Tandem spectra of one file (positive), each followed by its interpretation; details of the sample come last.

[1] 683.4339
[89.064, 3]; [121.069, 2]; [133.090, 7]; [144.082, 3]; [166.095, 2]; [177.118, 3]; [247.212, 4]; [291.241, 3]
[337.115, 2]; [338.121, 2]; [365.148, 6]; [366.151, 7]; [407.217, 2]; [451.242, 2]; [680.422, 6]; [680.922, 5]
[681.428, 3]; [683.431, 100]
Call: Ion formula probably C35H64NaO11+. This scan alone may not settle the call. RT 7.0 min.

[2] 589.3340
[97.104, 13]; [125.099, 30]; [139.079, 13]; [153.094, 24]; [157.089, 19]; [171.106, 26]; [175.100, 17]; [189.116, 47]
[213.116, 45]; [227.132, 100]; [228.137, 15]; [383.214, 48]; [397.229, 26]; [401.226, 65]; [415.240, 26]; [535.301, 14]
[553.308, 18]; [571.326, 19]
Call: Mass differences fit H2O to 571.326, 3 H2O to 535.301. Candidate ion formulas, none certain: C38H42FN4O+ (91% of fragment height). RT 5.6 min.

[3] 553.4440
[71.089, 11]; [85.105, 12]; [89.063, 55]; [99.121, 7]; [111.122, 7]; [127.152, 8]; [133.089, 100]; [177.116, 46]
[178.121, 10]; [183.214, 10]; [221.145, 8]; [271.268, 8]; [318.214, 8]; [327.209, 9] = C13H31N2O7+; [340.230, 34] = C15H34NO7+; [340.729, 13]
[371.239, 10] = C15H35N2O8+ loss of C13H26; [551.350, 12]
Call: Ion formula probably C28H61N2O8+. Another ion of the same compound would help confirm this. Estimated probability 0.83. RT 7.5 min.

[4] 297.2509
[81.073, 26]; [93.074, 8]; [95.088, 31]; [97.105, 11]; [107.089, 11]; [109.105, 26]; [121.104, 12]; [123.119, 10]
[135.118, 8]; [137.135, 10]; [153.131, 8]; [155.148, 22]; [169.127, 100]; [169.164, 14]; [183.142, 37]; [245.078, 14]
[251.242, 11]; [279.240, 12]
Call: Mass differences fit H2O to 279.240. RT 7.0 min.

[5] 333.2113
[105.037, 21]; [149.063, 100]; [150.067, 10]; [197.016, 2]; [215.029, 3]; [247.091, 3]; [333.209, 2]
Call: Candidate ion formulas, none certain: C17H33O4S+ (76% of fragment height). RT 6.4 min.

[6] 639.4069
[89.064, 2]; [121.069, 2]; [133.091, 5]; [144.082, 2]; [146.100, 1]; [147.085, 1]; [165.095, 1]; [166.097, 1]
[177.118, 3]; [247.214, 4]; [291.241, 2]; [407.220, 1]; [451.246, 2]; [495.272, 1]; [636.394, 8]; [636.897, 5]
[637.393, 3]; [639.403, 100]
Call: Ion formula probably C33H60NaO10+. This scan alone may not settle the call. RT 7.0 min.

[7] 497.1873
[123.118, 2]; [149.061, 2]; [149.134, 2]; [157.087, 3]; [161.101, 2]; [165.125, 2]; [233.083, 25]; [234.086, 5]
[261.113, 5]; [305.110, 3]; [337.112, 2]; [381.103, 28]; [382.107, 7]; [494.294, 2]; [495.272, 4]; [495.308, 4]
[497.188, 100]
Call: Small ions: 149.134 C11H17+, 123.118 C9H15+. RT 5.7 min.

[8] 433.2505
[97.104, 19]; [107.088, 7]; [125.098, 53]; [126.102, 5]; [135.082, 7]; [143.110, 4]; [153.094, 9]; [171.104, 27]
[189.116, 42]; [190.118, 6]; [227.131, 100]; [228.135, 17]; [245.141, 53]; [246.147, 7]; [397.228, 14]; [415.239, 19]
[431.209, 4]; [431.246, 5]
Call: Mass differences fit H2O to 415.239, 2 H2O to 397.228. RT 4.9 min.

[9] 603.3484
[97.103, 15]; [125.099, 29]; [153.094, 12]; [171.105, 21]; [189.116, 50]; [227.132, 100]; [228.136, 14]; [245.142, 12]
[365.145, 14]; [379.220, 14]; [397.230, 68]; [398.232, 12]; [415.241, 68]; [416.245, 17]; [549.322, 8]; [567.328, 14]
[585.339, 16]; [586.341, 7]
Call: Mass differences fit H2O to 585.339, 2 H2O to 567.328. Small ions: 97.103 C7H13+. RT 5.8 min.

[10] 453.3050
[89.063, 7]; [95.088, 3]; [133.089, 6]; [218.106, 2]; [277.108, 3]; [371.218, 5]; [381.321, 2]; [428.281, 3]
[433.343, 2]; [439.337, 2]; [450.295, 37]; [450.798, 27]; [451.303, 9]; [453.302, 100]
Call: Ion formula probably C22H45O9+. This spectrum alone may not be enough to confirm it. RT 7.2 min.

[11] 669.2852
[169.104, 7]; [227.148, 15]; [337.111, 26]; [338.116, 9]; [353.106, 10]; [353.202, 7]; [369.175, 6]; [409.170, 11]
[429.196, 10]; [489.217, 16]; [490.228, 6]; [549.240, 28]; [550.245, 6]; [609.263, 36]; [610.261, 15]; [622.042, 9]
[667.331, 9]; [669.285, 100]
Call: Mass differences fit C2H4O2 to 609.263, C6H12O6 to 489.217. RT 5.4 min.

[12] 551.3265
[449.255, 11] = C31H33N2O+ loss of C2H11FO3; [451.270, 4]; [477.255, 12] = C29H34FN2O3+ loss of C4H10O; [549.316, 13]; [549.396, 5]; [551.327, 100] = C33H44FN2O4+ (precursor)
Call: Ion formula probably C33H44FN2O4+. This scan alone may not settle the call. Estimated probability 0.73. RT 8.4 min.
Structure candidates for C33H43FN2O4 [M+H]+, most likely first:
- 0.27 Cc1nc2c(cc(C3CCC(C)(C)CC3)n2C)c(-c2cc(F)c3c(c2C)CCCO3)c1C(OC(C)(C)C)C(=O)O
- 0.73 other

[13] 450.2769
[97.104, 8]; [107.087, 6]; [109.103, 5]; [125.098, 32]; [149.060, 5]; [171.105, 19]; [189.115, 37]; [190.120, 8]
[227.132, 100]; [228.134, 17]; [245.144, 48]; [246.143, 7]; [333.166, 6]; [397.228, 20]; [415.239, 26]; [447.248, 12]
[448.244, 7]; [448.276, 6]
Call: Mass differences fit H2O + NH3 to 415.239. Small ions: 125.098 C8H13O+, 109.103 C8H13+, 107.087 C8H11+. Candidate ion formulas, none certain: C27H36N3O3+ (87% of fragment height). RT 4.9 min.

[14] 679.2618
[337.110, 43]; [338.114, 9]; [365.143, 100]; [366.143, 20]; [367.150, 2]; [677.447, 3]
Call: Candidate ion formulas, none certain: C33H43O15+ (94% of fragment height). RT 8.5 min.

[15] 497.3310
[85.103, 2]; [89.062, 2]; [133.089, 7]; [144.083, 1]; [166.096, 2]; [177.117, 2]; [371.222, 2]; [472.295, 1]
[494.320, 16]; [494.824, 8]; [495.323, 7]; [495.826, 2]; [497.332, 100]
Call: Small ions: 89.062 C4H9O2+, 85.103 C6H13+. RT 7.2 min.

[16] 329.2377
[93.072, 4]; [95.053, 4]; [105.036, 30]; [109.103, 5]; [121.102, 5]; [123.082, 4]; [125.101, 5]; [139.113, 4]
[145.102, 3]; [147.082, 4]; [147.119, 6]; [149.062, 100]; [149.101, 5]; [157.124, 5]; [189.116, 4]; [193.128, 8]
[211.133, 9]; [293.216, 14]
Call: Mass differences fit 2 H2O to 293.216. Small ions: 157.124 C9H17O2+. RT 5.0 min.

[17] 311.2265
[81.071, 5] = C6H9+; [95.050, 7] = C6H7O+; [95.087, 5] = C7H11+; [105.034, 18] = C7H5O+; [107.051, 7] = C7H7O+; [119.086, 6] = C9H11+ loss of C9H20O4; [121.104, 6]; [123.082, 9] = C8H11O+ loss of C10H20O3
[125.098, 5] = C8H13O+ loss of C10H18O3; [131.085, 7] = C10H11+ loss of C8H20O4; [135.117, 5] = C10H15+ loss of C8H16O4; [139.112, 5] = C9H15O+ loss of C9H16O3; [149.023, 5]; [149.062, 100] = C9H9O2+ loss of C9H22O2; [149.101, 6]; [165.094, 7]
[165.132, 6]; [293.216, 11]
Call: Ion formula probably C18H31O4+. Estimated probability 0.72. RT 4.9 min.

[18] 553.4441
[71.088, 9]; [85.104, 8]; [89.062, 64]; [113.138, 6]; [117.094, 10]; [127.151, 4]; [133.088, 100]; [134.096, 6] = C9H12N+
[177.117, 38]; [179.127, 4] = C8H19O4+; [183.214, 9]; [283.180, 5]; [318.213, 6]; [327.213, 8] = C13H31N2O7+; [340.229, 13]; [340.726, 10]
[371.237, 13] = C15H35N2O8+ loss of C13H26; [551.367, 8]
Call: Ion formula probably C28H61N2O8+. Another ion of the same compound would help confirm this. Estimated probability 0.88. RT 7.4 min.

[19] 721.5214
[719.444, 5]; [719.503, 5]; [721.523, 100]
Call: Ion formula probably C40H74NaO9+. Another ion of the same compound would help confirm this. RT 7.8 min.

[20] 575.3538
[97.103, 23]; [125.099, 64]; [153.094, 17]; [171.105, 34]; [189.116, 81]; [227.132, 100]; [228.135, 19]; [245.144, 41]
[261.115, 54] = C15H17O4+; [337.112, 73] = C13H21O10+; [338.113, 14]; [365.143, 27] = C15H25O10+; [369.234, 40]; [370.236, 14]; [387.246, 78] = C19H35N2O6+ loss of C9H16O4; [415.241, 43]
[539.335, 22] = C28H47N2O8+ loss of 2 H2O; [557.343, 20] = C28H49N2O9+ loss of H2O
Call: Ion formula probably C28H51N2O10+. This spectrum alone may not be enough to confirm it. Estimated probability 0.56. RT 5.7 min.

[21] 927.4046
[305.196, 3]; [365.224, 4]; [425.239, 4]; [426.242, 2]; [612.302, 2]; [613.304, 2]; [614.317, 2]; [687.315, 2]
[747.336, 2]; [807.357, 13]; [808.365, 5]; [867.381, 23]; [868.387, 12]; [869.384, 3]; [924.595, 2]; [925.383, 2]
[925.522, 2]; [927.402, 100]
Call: Mass differences fit C2H4O2 to 867.381, C6H12O6 to 747.336. RT 5.9 min.

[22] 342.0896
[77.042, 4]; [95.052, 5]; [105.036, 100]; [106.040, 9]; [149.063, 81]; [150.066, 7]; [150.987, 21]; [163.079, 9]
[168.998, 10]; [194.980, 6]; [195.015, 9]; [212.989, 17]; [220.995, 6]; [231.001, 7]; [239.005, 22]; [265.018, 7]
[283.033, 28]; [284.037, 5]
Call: Candidate ion formulas, none certain: C17H16N3O3S+ (91% of fragment height). RT 6.0 min.

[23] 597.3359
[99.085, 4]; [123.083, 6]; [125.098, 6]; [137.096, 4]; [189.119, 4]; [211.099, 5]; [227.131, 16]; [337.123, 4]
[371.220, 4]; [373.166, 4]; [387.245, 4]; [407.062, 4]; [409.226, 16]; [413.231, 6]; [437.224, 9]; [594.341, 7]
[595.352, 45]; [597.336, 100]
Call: Small ions: 125.098 C8H13O+, 123.083 C8H11O+. RT 5.8 min.

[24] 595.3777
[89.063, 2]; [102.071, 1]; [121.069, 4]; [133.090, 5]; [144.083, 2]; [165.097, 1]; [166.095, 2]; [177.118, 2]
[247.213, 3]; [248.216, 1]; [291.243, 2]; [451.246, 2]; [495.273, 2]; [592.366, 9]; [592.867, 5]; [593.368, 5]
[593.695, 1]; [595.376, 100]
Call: Ion formula probably C31H56NaO9+. This scan alone may not settle the call. RT 7.0 min.

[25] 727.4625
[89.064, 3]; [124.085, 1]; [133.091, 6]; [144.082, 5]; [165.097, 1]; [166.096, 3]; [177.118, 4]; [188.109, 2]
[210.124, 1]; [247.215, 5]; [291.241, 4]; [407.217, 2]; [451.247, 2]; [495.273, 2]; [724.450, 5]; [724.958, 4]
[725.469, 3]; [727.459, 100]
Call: Ion formula probably C37H68NaO12+. Another ion of the same compound would help confirm this. RT 7.0 min.

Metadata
Organism or sample type: Homo sapiens
MS platform: maXis
Preparation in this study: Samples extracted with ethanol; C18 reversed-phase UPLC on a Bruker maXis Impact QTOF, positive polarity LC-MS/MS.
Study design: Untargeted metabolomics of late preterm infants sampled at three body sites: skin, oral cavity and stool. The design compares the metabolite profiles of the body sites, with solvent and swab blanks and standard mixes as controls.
Method: C18 RP-UPLC maXis Impact positive mode
Material: skin swab
Clinical group: healthy late preterm infant
Accession: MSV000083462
